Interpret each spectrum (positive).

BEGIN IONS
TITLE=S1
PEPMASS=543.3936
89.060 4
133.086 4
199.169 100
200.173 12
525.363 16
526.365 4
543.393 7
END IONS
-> Ion formula probably C36H51N2O2+. Another ion of the same compound would help confirm this. Estimated probability 0.54. Retention time: 5.6 min.

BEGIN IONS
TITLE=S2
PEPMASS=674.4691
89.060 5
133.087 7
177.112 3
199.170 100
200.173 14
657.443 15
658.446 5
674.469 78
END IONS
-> Precursor loses NH3 to 657.443. Fragments: 657.443 C32H65O13+, 199.170 C12H23O2+. Likely CCCCCCCCCC(=O)OCCOCCOCCOCCOCCOCCOCCOCCOCCOCCOCCO (C32H64O13, [M+NH4]+). Likely class: Fatty Acyls. Estimated probability 0.76. Retention time: 5.6 min.
Ranked candidates for C32H64O13 [M+NH4]+: CCCCCCCCCC(=O)OCCOCCOCCOCCOCCOCCOCCOCCOCCOCCOCCO 0.76; something else 0.24

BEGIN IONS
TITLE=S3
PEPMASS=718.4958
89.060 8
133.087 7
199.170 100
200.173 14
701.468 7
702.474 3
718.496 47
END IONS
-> Assigned ions: 701.468 C34H69O14+, 199.170 C12H23O2+, 89.060 C4H9O2+. Tentatively CCCCCCCCCC(=O)OCCOCCOCCOCCOCCOCCOCCOCCOCCOCCOCCOCCO (C34H68O14, [M+NH4]+). Likely class: Fatty Acyls. Estimated probability 0.63. Retention time: 5.6 min.
Ranked candidates for C34H68O14 [M+NH4]+: CCCCCCCCCC(=O)OCCOCCOCCOCCOCCOCCOCCOCCOCCOCCOCCOCCO 0.63; something else 0.37

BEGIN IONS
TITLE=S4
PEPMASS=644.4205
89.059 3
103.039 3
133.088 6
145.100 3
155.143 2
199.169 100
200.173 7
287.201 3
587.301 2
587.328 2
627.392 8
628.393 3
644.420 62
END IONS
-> Peaks explained: 627.392 C30H59O13+, 199.169 C12H23O2+. Likely CCCCCCCCCC(=O)OCCOCCOCCOCCOCCOCCOCCOCCOCCOCC(=O)O (C30H58O13, [M+NH4]+). Likely class: Carboxylic acids and derivatives. Estimated probability 0.76. Retention time: 5.6 min.
Ranked candidates for C30H58O13 [M+NH4]+: CCCCCCCCCC(=O)OCCOCCOCCOCCOCCOCCOCCOCCOCCOCC(=O)O 0.76; something else 0.24

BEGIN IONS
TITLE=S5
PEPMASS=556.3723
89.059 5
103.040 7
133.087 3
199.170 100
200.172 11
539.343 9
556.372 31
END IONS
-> Likely CCCCCCCCCC(=O)OCCOCCOCCOCCOCCOCCOCCOCC(=O)O (C26H50O11, [M+NH4]+). Likely class: Carboxylic acids and derivatives. Estimated probability 0.78. Retention time: 5.6 min.
Ranked candidates for C26H50O11 [M+NH4]+: CCCCCCCCCC(=O)OCCOCCOCCOCCOCCOCCOCCOCC(=O)O 0.78; something else 0.22

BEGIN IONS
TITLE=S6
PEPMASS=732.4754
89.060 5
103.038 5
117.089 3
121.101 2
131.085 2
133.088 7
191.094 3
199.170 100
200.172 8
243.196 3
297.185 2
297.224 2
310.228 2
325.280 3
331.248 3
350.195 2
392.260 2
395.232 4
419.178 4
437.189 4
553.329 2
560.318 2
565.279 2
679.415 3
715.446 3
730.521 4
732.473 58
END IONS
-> The ion is C34H70NO15+. A better scan would help confirm this. Retention time: 5.6 min.

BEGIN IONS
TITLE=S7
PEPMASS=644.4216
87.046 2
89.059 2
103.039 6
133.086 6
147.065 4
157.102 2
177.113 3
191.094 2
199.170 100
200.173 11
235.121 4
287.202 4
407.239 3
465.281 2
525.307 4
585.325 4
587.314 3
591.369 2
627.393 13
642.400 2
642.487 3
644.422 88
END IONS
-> Precursor loses NH3 to 627.393. Ion formula probably C30H62NO13+. A better scan would help confirm this. Retention time: 5.6 min.

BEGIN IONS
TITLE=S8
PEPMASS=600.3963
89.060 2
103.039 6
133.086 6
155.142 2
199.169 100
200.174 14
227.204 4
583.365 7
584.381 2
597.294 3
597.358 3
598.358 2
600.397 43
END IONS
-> Fragments: 583.365 C28H55O12+, 199.169 C12H23O2+, 103.039 C4H7O3+. Likely CCCCCCCCCC(=O)OCCOCCOCCOCCOCCOCCOCCOCCOCC(=O)O (C28H54O12, [M+NH4]+). Likely class: Carboxylic acids and derivatives. Estimated probability 0.78. Retention time: 5.7 min.
Ranked candidates for C28H54O12 [M+NH4]+: CCCCCCCCCC(=O)OCCOCCOCCOCCOCCOCCOCCOCCOCC(=O)O 0.78; something else 0.22

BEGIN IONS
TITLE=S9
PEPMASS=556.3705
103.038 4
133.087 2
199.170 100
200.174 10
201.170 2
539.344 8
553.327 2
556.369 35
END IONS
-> Assigned ions: 539.344 C26H51O11+, 199.170 C12H23O2+. Likely CCCCCCCCCC(=O)OCCOCCOCCOCCOCCOCCOCCOCC(=O)O (C26H50O11, [M+NH4]+). Likely class: Carboxylic acids and derivatives. Estimated probability 0.77. Retention time: 5.7 min.
Ranked candidates for C26H50O11 [M+NH4]+: CCCCCCCCCC(=O)OCCOCCOCCOCCOCCOCCOCCOCC(=O)O 0.77; something else 0.23

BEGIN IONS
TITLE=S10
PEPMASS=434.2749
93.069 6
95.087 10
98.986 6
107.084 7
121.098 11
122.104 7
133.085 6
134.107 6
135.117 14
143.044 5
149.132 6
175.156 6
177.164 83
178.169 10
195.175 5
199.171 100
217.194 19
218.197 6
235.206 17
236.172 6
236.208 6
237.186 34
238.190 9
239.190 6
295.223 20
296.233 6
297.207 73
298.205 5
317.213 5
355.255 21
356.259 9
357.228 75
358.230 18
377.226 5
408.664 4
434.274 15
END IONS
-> Ion formula probably C21H40NO8+. A better scan would help confirm this. Estimated probability 0.79. Retention time: 5.7 min.

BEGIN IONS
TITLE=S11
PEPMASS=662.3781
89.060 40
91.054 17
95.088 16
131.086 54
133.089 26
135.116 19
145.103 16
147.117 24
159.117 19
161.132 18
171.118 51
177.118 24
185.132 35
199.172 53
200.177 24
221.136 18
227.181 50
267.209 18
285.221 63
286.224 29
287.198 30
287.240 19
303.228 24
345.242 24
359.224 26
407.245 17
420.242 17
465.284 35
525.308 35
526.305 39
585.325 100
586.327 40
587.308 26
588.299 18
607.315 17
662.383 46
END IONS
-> Fragments with one fitting formula: 161.132 C12H17+, 159.117 C12H15+, 147.117 C11H15+, 135.116 C10H15+, 131.086 C10H11+, 91.054 C7H7+, 89.060 C4H9O2+. Often a marker: 91.054 (benzyl or tropylium), 89.060 (polyethylene glycol unit); isomers are possible. No formula scored well. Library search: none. Retention time: 5.7 min.

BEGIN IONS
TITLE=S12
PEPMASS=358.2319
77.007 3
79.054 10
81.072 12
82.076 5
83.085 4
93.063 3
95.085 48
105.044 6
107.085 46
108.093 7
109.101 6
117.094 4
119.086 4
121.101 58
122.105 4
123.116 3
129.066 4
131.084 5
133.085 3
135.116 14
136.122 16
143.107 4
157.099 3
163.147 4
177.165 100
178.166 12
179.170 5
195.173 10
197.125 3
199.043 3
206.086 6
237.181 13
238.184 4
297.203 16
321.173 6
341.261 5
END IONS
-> Fragments with one fitting formula: 121.101 C9H13+, 109.101 C8H13+, 107.085 C8H11+, 105.044 C6H5N2+, 95.085 C7H11+, 79.054 C6H7+. No formula scored well. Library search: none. Retention time: 5.7 min.

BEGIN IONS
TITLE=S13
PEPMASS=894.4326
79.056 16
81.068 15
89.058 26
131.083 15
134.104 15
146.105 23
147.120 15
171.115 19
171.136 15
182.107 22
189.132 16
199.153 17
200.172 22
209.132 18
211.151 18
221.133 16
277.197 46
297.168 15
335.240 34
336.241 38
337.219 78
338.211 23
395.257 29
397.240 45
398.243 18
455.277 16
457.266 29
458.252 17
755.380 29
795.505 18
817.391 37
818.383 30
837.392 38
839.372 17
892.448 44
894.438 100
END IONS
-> Ion formula probably C41H68NO20+. Another ion of the same compound would help confirm this. Retention time: 5.7 min.

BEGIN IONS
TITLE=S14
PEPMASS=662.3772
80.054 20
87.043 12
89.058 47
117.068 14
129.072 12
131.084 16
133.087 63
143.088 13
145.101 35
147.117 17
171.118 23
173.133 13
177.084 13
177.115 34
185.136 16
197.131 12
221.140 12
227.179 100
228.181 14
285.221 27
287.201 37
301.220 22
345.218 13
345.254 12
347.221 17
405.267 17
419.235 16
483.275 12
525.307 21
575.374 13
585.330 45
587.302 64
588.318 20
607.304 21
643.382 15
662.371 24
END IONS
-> Ion formula probably C32H56NO13+. Another ion of the same compound would help confirm this. Estimated probability 0.59. Retention time: 5.7 min.

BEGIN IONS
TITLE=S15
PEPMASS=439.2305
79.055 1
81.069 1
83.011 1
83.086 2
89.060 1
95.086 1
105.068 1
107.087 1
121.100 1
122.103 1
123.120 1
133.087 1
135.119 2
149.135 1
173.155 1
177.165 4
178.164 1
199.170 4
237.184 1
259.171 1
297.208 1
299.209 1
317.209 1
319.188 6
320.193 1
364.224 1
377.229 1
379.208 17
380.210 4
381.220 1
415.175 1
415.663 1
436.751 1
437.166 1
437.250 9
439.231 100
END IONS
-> Precursor loses C2H4O2 to 379.208. The ion is C21H36NaO8+. A better scan would help confirm this. Estimated probability 0.92. Retention time: 5.7 min.

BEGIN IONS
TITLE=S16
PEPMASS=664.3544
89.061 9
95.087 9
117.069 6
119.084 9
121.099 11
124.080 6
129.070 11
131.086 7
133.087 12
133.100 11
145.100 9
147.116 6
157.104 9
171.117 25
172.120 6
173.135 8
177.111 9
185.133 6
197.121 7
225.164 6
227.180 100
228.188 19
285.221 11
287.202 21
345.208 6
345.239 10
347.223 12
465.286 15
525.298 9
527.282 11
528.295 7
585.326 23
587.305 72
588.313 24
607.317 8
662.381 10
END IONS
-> Ion formula probably C31H54NO14+. Another ion of the same compound would help confirm this. Estimated probability 0.77. Retention time: 5.7 min.

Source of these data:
Source: Homo sapiens
Mass spectrometer: maXis
Study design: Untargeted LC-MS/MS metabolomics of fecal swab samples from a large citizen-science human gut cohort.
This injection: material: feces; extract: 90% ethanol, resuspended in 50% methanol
Study: AmericanGut3K dataset
MassIVE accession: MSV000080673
